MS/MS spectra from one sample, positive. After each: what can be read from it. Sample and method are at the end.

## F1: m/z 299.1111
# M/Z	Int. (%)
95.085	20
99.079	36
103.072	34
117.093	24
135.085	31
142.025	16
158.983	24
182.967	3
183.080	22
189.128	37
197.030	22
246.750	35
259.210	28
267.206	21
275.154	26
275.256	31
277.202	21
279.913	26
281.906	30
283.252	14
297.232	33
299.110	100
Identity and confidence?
Tentative composition C12H20NaO7+. This ion alone may not settle the call. Much of the strong signal is not assigned to this ion. RT = 2.3 min

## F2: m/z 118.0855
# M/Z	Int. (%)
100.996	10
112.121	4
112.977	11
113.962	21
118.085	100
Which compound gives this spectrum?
Tentative composition C5H12NO2+. This scan alone may not settle the call. RT = 3.3 min

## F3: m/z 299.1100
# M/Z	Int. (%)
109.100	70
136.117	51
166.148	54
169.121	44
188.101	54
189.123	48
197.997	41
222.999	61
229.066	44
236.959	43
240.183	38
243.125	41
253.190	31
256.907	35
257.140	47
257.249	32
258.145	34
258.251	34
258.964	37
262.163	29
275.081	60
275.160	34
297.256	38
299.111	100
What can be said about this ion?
Tentative composition C12H20NaO7+. This ion alone may not settle the call. Much of the strong signal is not assigned to this ion. RT = 3.3 min

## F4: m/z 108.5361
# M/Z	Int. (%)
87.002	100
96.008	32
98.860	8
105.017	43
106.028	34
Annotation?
No annotation. RT = 2.4 min

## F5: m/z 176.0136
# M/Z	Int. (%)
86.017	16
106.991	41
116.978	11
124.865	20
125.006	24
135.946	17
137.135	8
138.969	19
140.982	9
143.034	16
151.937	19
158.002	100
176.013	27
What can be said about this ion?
Mass differences fit H2O to 158.002. Candidate ion formulas, none certain: C4H6N3O3S+ (52% of fragment height). RT = 3.3 min

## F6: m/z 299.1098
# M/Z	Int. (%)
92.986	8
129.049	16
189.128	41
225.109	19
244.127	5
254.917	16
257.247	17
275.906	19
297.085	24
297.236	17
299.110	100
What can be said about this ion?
Tentative composition C12H20NaO7+. This scan alone may not settle the call. RT = 3.0 min

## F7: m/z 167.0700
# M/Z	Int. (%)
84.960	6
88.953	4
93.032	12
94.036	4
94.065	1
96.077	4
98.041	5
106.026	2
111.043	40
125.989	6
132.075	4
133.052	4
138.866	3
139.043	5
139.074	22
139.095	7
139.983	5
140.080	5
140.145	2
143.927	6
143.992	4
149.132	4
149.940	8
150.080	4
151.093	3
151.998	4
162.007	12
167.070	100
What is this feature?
Likely formula C9H10O3 ([M+H]+, ion C9H11O3+). RT = 3.2 min

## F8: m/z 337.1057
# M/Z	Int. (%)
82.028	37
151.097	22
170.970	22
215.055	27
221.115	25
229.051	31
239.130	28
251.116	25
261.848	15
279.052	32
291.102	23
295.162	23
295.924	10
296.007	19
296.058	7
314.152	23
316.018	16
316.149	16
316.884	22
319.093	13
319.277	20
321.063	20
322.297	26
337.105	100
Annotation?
Mass differences fit H2O to 319.093, CH2O2 to 291.102, H3PO4 to 239.130. Candidate ion formulas, none certain: C15H18ClN4O3+ (54% of fragment height); C12H21N2O7S+ (43% of fragment height). RT = 3.3 min

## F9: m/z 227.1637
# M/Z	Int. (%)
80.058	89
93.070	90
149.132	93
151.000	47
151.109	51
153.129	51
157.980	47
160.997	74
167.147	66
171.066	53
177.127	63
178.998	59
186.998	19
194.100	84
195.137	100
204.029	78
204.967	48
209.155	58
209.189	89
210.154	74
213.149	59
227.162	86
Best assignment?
Likely formula C13H22O3 ([M+H]+, ion C13H23O3+). Much of the strong signal is not assigned to this ion. RT = 2.9 min

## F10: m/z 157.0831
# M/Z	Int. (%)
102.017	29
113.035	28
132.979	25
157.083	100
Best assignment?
Tentative composition C6H14NaO3+. This ion alone may not settle the call. RT = 2.9 min

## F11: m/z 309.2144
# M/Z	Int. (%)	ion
126.053	15	C4H9NNaO2+ (C11H21NO lost)
126.074	4
127.058	3
127.113	3
136.168	3
154.086	4	C8H12NO2+ (C7H18NNaO lost)
184.170	20	C11H22NO+ (C4H8NNaO2 lost)
185.175	6
201.165	2
206.151	18	C11H21NNaO+ (C4H9NO2 lost)
207.161	2
241.130	2
249.160	4
251.209	20	C13H28N2NaO+ (C2H2O2 lost)
251.265	2
252.207	3
253.760	2
265.198	4
266.196	4
270.239	3
275.029	3
278.956	3
288.145	3
289.067	2
293.198	2
299.196	3
306.329	2
309.215	100	precursor
What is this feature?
[M+Na]+ of C15H30N2O3; best candidate, uncertain: carboxymethyl-dimethyl-[3-(octanoylamino)propyl]azanium, CCCCCCCC(=O)NCCC[N+](C)(C)CC(=O)[O-]. Class: Carboxylic acids and derivatives. This scan alone may not settle the call. Estimated probability 0.65. RT = 3.3 min.
Possible structures for C15H30N2O3 [M+Na]+ (probability): carboxymethyl-dimethyl-[3-(octanoylamino)propyl]azanium, CCCCCCCC(=O)NCCC[N+](C)(C)CC(=O)[O-] 0.65; other 0.35

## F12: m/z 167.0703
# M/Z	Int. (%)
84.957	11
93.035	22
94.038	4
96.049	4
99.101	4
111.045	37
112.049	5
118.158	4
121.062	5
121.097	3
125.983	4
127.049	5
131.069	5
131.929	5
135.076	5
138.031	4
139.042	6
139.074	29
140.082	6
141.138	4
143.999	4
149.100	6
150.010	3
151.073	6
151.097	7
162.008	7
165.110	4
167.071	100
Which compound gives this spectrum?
Likely formula C9H10O3 ([M+H]+, ion C9H11O3+). RT = 3.1 min

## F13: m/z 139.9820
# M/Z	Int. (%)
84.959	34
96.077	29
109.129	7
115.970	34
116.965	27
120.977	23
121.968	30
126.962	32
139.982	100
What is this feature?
Likely inorganic or metal-containing ion. This scan alone may not settle the call. Estimated probability 0.76. RT = 2.4 min

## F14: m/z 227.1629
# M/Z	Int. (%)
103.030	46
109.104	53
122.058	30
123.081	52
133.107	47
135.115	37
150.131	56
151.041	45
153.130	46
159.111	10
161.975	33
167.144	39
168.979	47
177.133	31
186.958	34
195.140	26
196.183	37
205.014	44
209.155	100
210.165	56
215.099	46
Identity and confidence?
Tentative composition C13H23O3+. This scan alone may not settle the call. Much of the strong signal is not assigned to this ion. RT = 2.7 min

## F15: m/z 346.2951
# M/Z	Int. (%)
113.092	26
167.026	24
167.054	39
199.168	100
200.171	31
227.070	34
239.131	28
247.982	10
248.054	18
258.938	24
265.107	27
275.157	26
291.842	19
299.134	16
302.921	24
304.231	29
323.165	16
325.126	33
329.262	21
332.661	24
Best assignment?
Tentative composition C19H40NO4+. The call may need more than this one scan. Much of the strong signal is not assigned to this ion. RT = 2.5 min

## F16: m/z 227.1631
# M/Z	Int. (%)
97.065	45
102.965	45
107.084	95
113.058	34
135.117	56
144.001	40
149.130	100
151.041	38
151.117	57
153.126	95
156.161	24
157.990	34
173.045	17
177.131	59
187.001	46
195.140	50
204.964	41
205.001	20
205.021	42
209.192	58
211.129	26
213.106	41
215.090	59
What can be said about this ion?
Ion formula C13H23O3+; adduct and structure open. This scan alone may not settle the call. Much of the strong signal is not assigned to this ion. RT = 2.6 min

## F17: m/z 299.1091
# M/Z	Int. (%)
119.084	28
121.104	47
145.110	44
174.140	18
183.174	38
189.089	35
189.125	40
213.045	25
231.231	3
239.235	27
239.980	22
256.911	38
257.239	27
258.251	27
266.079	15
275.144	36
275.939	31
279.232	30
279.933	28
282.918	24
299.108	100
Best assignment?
Tentative composition C12H20NaO7+. This scan alone may not settle the call. Much of the strong signal is not assigned to this ion. RT = 3.1 min

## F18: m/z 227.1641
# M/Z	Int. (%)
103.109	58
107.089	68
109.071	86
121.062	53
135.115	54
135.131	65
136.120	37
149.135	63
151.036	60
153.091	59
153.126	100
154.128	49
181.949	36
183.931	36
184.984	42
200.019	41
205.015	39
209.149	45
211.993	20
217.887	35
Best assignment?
Likely formula C13H22O3 ([M+H]+, ion C13H23O3+). Much of the strong signal is not assigned to this ion. RT = 2.9 min

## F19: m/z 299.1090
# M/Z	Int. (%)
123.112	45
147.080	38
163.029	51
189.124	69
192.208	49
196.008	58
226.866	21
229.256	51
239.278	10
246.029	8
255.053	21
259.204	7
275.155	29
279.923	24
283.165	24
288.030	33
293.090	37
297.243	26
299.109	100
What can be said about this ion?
Ion formula C12H20NaO7+; adduct and structure open. This ion alone may not settle the call. Much of the strong signal is not assigned to this ion. RT = 3.3 min

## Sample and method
Species named by the depositors: Homo sapiens
Instrument: maXis
Preparation in this study: Products extracted in 50:50 ethanol/water, dried, resuspended with internal standards (fluconazole, amitriptyline); UPLC C18 column, maXis Q-TOF, positive ESI, data-dependent MS/MS, m/z 80-2000.
Material: personal beauty product
Method: UPLC-Q-TOF maXis positive mode
Study: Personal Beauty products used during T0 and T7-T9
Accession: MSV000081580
